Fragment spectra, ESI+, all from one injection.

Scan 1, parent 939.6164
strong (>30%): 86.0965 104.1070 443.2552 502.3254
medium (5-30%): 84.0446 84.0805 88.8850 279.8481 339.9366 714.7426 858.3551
Fragments with one fitting formula: 104.1070 C5H14NO+, 86.0965 C5H12N+, 84.0805 C5H10N+, 84.0446 C4H6NO+. Elutes at 6.4 min.

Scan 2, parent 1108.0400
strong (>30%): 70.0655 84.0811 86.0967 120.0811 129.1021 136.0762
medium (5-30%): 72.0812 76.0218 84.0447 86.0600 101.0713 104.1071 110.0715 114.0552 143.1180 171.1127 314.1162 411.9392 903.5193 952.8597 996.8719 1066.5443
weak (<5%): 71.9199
Fragments with one fitting formula: 143.1180 C7H15N2O+, 136.0762 C8H10NO+, 120.0811 C8H10N+, 114.0552 C5H8NO2+, 110.0715 C5H8N3+, 104.1071 C5H14NO+, 101.0713 C4H9N2O+, 86.0967 C5H12N+, 86.0600 C4H8NO+, 84.0811 C5H10N+, 84.0447 C4H6NO+, 72.0812 C4H10N+, 70.0655 C4H8N+. Elutes at 5.7 min.

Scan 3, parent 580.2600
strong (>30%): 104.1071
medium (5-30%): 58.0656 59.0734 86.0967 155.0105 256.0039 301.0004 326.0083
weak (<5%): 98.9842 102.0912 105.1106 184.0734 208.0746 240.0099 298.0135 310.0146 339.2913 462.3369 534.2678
Fragments with one fitting formula: 104.1071 C5H14NO+, 86.0967 C5H12N+, 58.0656 C3H8N+. Elutes at 6.4 min.

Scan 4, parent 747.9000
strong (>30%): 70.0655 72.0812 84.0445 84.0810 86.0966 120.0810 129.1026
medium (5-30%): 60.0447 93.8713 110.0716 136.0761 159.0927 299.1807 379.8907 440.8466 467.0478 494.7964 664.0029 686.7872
Fragments with one fitting formula: 136.0761 C8H10NO+, 129.1026 C6H13N2O+, 120.0810 C8H10N+, 86.0966 C5H12N+, 84.0810 C5H10N+, 84.0445 C4H6NO+, 72.0812 C4H10N+, 70.0655 C4H8N+, 60.0447 C2H6NO+. Elutes at 4.9 min.

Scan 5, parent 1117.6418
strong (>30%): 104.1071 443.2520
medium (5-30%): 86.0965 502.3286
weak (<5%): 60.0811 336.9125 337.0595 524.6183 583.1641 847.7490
Fragments with one fitting formula: 104.1071 C5H14NO+, 86.0965 C5H12N+. Elutes at 6.4 min.

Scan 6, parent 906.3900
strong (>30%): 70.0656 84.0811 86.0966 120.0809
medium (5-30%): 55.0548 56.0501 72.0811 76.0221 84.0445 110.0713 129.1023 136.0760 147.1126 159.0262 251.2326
Fragments with one fitting formula: 147.1126 C6H15N2O2+, 136.0760 C8H10NO+, 129.1023 C6H13N2O+, 120.0809 C8H10N+, 110.0713 C5H8N3+, 86.0966 C5H12N+, 84.0811 C5H10N+, 84.0445 C4H6NO+, 72.0811 C4H10N+, 70.0656 C4H8N+, 56.0501 C3H6N+, 55.0548 C4H7+. Elutes at 5.6 min.

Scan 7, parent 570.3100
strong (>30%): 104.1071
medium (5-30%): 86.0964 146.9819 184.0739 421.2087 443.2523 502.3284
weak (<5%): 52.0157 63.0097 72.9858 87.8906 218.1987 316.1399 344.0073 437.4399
Fragments with one fitting formula: 104.1071 C5H14NO+, 86.0964 C5H12N+. Elutes at 6.4 min.

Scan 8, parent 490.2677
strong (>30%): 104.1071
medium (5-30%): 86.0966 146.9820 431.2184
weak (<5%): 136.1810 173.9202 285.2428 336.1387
Fragments with one fitting formula: 104.1071 C5H14NO+, 86.0966 C5H12N+. Elutes at 5.7 min.

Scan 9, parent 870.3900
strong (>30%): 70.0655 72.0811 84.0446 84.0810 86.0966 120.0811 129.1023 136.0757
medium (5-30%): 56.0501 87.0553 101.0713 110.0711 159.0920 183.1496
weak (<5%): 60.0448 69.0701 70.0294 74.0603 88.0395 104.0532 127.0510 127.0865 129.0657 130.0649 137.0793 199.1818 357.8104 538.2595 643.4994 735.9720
Fragments with one fitting formula: 159.0920 C10H11N2+, 129.1023 C6H13N2O+, 120.0811 C8H10N+, 110.0711 C5H8N3+, 101.0713 C4H9N2O+, 87.0553 C3H7N2O+, 86.0966 C5H12N+, 84.0810 C5H10N+, 84.0446 C4H6NO+, 72.0811 C4H10N+, 70.0655 C4H8N+, 56.0501 C3H6N+. Elutes at 5.1 min.

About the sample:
Organism: Mus musculus
Acquired on: Q Exactive
Preparation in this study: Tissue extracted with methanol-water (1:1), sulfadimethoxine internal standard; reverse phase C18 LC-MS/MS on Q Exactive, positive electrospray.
Extract: methanol-water (1:1)
Method: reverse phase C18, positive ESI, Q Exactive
Material: stomach
Data set: ABX 3D Mouse Plates 1-16
